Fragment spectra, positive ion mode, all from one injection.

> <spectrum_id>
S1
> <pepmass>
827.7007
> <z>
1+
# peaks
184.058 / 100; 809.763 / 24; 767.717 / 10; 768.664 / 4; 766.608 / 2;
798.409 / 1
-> Best ion formula, uncertain: C48H96N2O6P+. A better scan would help confirm this. Much of the strong signal is not assigned to this ion. RT 23.9 min.

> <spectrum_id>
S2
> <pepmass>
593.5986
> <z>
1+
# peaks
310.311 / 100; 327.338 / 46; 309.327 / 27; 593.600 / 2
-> Likely CCCCCCCCCCCCCCCCCC(=O)NCCNC(=O)CCCCCCCCCCCCCCCCC or a close isomer (C38H76N2O2, [M+H]+). Likely class: Fatty Acyls. Confidence 0.75. RT 23.9 min.
Structure candidates for C38H76N2O2 [M+H]+, most likely first: CCCCCCCCCCCCCCCCCC(=O)NCCNC(=O)CCCCCCCCCCCCCCCCC (0.75); something else (0.25)
Peak formulas, by exact mass: 593.600: C38H77N2O2+ (precursor); 327.338: C20H43N2O+; 310.311: C20H40NO+; 309.327: C20H41N2+

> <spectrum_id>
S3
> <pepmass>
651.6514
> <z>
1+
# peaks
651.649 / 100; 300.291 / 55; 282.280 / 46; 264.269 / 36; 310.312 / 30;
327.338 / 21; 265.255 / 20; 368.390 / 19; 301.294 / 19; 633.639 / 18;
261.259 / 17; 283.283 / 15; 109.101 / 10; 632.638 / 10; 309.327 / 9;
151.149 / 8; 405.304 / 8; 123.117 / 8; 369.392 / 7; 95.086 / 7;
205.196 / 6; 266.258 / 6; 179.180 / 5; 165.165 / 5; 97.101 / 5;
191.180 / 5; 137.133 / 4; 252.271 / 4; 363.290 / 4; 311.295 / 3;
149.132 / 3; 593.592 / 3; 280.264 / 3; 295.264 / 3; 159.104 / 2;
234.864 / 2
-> Likely inorganic or metal-containing ion. A better scan would help confirm this. Confidence 0.78. RT 23.9 min.

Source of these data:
MS platform: LTQ Velos ETD
Method: LC-MS/MS lipidomics, positive mode
Run type: pooled QC
Study: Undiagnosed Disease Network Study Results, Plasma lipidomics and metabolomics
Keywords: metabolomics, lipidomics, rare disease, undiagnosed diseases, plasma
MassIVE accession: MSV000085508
